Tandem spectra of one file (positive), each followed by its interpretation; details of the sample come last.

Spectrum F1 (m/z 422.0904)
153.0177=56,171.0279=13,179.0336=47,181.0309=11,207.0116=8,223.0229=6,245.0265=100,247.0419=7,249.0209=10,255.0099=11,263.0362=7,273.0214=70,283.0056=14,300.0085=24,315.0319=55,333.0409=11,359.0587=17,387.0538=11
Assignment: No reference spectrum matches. Tentative formulas, best first: C19H20NO8S+ 0.67. Top candidate: [M+H]+ of C19H19NO8S. Assuming C19H20NO8S+: peaks explained: 333.0409 C16H13O6S+, 315.0319 C16H11O5S+, 273.0214 C14H9O4S+, 263.0362 C13H11O4S+, 249.0209 C12H9O4S+, 247.0419 C13H11O3S+, 245.0265 C13H9O3S+, 223.0229 C10H7O6+, 181.0309 C9H9O2S+, 179.0336 C9H7O4+, 171.0279 C7H7O5+, 153.0177 C7H5O4+. Eluted at 568 s.

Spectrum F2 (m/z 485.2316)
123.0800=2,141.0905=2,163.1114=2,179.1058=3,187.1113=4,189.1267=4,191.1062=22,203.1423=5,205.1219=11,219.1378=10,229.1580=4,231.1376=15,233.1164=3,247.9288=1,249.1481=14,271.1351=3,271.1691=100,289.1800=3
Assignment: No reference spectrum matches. Tentative formulas, best first: C31H33O5+ 0.28; C23H37N2O7S+ 0.13. Eluted at 580 s.

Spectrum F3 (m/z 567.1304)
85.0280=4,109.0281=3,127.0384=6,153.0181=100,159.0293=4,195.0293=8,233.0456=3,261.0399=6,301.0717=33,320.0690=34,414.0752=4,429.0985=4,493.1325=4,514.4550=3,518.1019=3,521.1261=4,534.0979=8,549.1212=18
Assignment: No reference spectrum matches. Tentative formulas, best first: C33H19N4O6+ 0.33. Low-mass fragments fit 127.0384 C6H7O3+. Eluted at 584 s.

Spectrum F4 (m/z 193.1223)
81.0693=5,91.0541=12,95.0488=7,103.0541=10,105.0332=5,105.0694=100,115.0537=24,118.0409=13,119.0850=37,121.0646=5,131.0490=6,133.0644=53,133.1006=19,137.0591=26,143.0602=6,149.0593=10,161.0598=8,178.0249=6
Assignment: Tentative composition C12H17O2+. This spectrum alone may not be enough to confirm it. (p = 0.84). Eluted at 597 s.
Fragment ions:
149.0593: C9H9O2+ loss of C3H8
137.0591: C8H9O2+ loss of C4H8
133.1006: C10H13+ loss of C2H4O2
133.0644: C9H9O+ loss of C3H8O
131.0490: C9H7O+ loss of C3H10O
121.0646: C8H9O+ loss of C4H8O
119.0850: C9H11+ loss of C3H6O2
118.0409: C8H6O+•
115.0537: C9H7+ loss of C3H10O2
105.0694: C8H9+ loss of C4H8O2
105.0332: C7H5O+ loss of C5H12O
103.0541: C8H7+ loss of C4H10O2
95.0488: C6H7O+ loss of C6H10O
91.0541: C7H7+ loss of C5H10O2
81.0693: C6H9+ loss of C6H8O2

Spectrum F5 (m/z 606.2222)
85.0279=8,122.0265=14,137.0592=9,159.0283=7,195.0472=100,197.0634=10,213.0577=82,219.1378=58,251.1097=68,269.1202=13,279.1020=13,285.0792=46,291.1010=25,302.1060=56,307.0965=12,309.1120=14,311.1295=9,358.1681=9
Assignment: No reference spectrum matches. Formula: undetermined. Low-mass fragments fit 159.0283 C6H7O5+, 137.0592 C8H9O2+, 85.0279 C4H5O2+. Eluted at 598 s.

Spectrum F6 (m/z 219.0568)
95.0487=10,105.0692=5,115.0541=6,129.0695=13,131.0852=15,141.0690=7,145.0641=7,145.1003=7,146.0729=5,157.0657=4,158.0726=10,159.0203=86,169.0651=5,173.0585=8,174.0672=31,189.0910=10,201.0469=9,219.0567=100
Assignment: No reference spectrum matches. Formula: undetermined. Low-mass fragments fit 141.0690 C11H9+, 131.0852 C10H11+, 129.0695 C10H9+, 115.0541 C9H7+, 105.0692 C8H9+. Eluted at 601 s.

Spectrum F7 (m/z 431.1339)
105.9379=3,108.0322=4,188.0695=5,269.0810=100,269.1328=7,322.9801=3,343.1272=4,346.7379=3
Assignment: Tentative composition C22H23O9+. Eluted at 603 s.

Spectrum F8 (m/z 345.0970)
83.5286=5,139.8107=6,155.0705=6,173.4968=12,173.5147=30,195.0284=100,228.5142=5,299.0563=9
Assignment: The ion is C18H17O7+. (p = 0.94). Eluted at 626 s.
Fragment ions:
195.0284: C9H7O5+ loss of C9H10O2
155.0705: C8H11O3+ loss of C10H6O4

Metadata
Species: Sorghum bicolor
Acquired on: Orbitrap Fusion
Strain: accession PI29
Material: root
Method: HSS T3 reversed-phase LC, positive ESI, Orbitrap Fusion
Study: Sorghum Root Metabolomics
MassIVE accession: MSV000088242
